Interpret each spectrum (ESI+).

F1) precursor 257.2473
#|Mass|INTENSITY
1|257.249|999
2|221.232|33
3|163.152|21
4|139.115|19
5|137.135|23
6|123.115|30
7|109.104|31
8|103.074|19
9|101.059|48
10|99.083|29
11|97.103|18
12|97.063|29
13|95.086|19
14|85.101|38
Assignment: C16H33O2+; most likely C16H32O2 as [M+H]+. No structure assigned. Elutes at 7.6 min.

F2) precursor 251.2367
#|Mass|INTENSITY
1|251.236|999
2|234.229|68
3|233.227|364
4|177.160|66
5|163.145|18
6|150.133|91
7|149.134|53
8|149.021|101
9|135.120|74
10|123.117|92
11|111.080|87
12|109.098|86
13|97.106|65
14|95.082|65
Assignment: C17H31O+; most likely C17H30O as [M+H]+. No structure assigned. Elutes at 7.5 min.

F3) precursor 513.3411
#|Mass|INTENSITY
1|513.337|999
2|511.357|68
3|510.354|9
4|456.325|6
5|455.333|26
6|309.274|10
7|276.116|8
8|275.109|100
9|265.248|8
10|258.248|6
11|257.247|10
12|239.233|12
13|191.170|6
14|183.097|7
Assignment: [M+Na]+ of C26H50O8; probably CCCCCCCCCCCCCCCC(=O)OCCOCCOCCOCCOCC(=O)O or a near isomer. A better scan would help confirm this. Elutes at 7.6 min.
Candidates for C26H50O8 [M+Na]+, with the chance of each: CCCCCCCCCCCCCCCC(=O)OCCOCCOCCOCCOCC(=O)O, p=0.71 | something else, p=0.29
Peaks: 513.337: C26H50NaO8+ precursor | 309.274: C18H38NaO2+ | 275.109: C10H20NaO7+ | 265.248: C16H34NaO+ | 257.247: C16H33O2+

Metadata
Species: Homo sapiens
Acquired on: maXis
Preparation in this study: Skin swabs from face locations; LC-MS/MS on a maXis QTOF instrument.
This injection: time: day 14, 0 hours after use; treatment: Colgate facial cleanser; material: facial skin swab
Data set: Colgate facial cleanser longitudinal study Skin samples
